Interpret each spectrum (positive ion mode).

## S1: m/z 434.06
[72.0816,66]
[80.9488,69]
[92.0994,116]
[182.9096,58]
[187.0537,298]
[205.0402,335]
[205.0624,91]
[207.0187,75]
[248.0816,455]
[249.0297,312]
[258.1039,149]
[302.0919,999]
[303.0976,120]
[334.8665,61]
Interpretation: Small ions: 72.0816 C4H10N+. Observed at 547 s.

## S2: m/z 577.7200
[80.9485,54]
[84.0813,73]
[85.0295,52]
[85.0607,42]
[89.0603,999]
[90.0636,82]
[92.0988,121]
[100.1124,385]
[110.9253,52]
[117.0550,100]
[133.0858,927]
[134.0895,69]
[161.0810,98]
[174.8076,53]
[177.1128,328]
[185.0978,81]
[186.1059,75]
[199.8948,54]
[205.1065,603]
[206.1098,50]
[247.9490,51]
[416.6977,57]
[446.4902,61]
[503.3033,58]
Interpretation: Small ions: 117.0550 C5H9O3+, 100.1124 C6H14N+, 89.0603 C4H9O2+, 84.0813 C5H10N+. Commonly read as 89.0603 (polyethylene glycol unit), though other structures fit. Observed at 550 s.

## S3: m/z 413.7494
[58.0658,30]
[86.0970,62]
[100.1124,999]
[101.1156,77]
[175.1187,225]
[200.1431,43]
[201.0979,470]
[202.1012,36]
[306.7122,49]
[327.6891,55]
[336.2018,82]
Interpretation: Small ions: 100.1124 C6H14N+, 86.0970 C5H12N+. Observed at 571 s.

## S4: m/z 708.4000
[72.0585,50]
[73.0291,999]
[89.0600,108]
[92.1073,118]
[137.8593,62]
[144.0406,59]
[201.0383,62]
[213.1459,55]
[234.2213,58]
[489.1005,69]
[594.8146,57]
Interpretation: Small ions: 89.0600 C4H9O2+, 73.0291 C3H5O2+. Observed at 587 s.

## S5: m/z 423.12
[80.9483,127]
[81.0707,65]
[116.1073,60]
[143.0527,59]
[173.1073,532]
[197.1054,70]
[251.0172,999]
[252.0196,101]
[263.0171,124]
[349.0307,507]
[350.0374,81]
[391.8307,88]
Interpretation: Small ions: 173.1073 C11H13N2+, 116.1073 C6H14NO+. Observed at 601 s.

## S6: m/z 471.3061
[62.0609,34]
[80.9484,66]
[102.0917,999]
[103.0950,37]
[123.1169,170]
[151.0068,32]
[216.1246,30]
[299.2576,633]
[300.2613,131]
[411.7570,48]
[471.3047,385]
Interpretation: Small ions: 123.1169 C9H15+, 102.0917 C5H12NO+. Observed at 607 s.

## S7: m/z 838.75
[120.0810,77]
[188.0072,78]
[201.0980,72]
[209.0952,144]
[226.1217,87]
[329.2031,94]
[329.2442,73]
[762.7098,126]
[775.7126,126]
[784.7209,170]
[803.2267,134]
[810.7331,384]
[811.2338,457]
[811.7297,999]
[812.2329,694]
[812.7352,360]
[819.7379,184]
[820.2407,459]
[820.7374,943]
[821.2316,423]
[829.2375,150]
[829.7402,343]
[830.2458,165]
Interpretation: Small ions: 120.0810 C8H10N+. Observed at 610 s.

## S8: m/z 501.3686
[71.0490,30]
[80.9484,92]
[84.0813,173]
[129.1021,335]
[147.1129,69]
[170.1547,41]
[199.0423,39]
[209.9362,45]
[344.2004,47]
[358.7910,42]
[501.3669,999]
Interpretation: Small ions: 170.1547 C10H20NO+, 147.1129 C6H15N2O2+, 84.0813 C5H10N+, 71.0490 C4H7O+. Commonly read as 84.0813 (lysine or pipecolate immonium), though other structures fit. Observed at 611 s.

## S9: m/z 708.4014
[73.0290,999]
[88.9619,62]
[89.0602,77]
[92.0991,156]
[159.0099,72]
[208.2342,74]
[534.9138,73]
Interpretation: Small ions: 89.0602 C4H9O2+, 73.0290 C3H5O2+. Observed at 613 s.

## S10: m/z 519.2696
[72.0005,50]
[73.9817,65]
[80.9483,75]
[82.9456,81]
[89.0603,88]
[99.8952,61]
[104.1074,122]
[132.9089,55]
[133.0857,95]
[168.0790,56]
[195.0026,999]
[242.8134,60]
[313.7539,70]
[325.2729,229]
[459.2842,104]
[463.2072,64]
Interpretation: Small ions: 104.1074 C5H14NO+, 89.0603 C4H9O2+. Observed at 621 s.

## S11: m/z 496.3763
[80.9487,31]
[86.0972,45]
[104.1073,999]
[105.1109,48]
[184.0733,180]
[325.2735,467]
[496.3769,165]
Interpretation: Small ions: 104.1073 C5H14NO+. Commonly read as 104.1073 (choline), though other structures fit. Observed at 622 s.

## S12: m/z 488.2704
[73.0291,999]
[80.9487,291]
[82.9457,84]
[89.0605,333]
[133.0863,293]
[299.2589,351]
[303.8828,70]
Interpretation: Small ions: 133.0863 C6H13O3+, 89.0605 C4H9O2+, 73.0291 C3H5O2+. Commonly read as 133.0863 (polyethylene glycol unit), 89.0605 (polyethylene glycol unit), though other structures fit. Observed at 629 s.

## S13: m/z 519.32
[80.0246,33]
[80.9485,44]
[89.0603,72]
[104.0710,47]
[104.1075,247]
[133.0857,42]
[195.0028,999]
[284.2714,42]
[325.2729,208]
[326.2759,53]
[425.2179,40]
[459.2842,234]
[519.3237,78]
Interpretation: Small ions: 104.1075 C5H14NO+, 89.0603 C4H9O2+. Commonly read as 104.1075 (choline), though other structures fit. Observed at 643 s.

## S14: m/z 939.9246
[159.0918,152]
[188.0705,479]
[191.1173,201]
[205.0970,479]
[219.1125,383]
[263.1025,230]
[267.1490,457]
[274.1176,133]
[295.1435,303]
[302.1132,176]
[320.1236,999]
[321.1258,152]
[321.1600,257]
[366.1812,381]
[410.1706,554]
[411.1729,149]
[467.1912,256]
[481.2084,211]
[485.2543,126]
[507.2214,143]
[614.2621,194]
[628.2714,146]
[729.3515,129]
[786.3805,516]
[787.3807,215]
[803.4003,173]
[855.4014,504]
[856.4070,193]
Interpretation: Small ions: 159.0918 C10H11N2+. Commonly read as 159.0918 (tryptophan immonium), though other structures fit. Observed at 644 s.

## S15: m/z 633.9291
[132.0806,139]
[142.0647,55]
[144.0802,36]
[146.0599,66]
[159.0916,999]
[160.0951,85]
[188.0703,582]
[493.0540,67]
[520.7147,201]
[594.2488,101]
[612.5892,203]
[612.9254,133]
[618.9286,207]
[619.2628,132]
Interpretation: Small ions: 159.0916 C10H11N2+, 132.0806 C9H10N+. Commonly read as 159.0916 (tryptophan immonium), though other structures fit. Observed at 645 s.

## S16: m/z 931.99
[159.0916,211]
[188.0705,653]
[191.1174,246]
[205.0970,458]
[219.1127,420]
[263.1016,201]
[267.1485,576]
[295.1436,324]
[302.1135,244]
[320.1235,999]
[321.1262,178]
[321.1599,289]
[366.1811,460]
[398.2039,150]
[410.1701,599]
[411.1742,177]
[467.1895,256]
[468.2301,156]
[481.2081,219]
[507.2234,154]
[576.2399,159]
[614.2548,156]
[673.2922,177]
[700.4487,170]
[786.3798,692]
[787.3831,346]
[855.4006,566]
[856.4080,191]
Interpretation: Small ions: 159.0916 C10H11N2+. Commonly read as 159.0916 (tryptophan immonium), though other structures fit. Observed at 647 s.

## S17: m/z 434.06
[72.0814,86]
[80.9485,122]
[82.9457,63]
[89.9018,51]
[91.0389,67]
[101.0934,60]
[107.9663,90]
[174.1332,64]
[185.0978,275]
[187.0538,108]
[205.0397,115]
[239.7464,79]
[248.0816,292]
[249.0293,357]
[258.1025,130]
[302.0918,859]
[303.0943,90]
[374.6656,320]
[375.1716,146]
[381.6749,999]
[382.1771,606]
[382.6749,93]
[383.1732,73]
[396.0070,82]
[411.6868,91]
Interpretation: Small ions: 91.0389 C3H7O3+, 72.0814 C4H10N+. Observed at 653 s.

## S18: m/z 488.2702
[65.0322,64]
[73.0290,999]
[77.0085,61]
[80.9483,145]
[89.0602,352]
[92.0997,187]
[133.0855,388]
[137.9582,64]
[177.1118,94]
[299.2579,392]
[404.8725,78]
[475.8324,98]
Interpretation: Small ions: 89.0602 C4H9O2+, 73.0290 C3H5O2+. Commonly read as 89.0602 (polyethylene glycol unit), though other structures fit. Observed at 655 s.

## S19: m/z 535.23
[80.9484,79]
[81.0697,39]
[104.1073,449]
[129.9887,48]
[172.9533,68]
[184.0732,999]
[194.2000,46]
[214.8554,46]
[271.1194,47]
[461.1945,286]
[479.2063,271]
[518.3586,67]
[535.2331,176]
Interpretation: Small ions: 104.1073 C5H14NO+. Commonly read as 104.1073 (choline), though other structures fit. Observed at 662 s.

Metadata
Species: Theonella swinhoei
Acquired on: Q Exactive
Preparation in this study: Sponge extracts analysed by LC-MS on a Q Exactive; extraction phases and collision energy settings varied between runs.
Material: sponge tissue
Study: Theonella swinhoei (white chemotype)
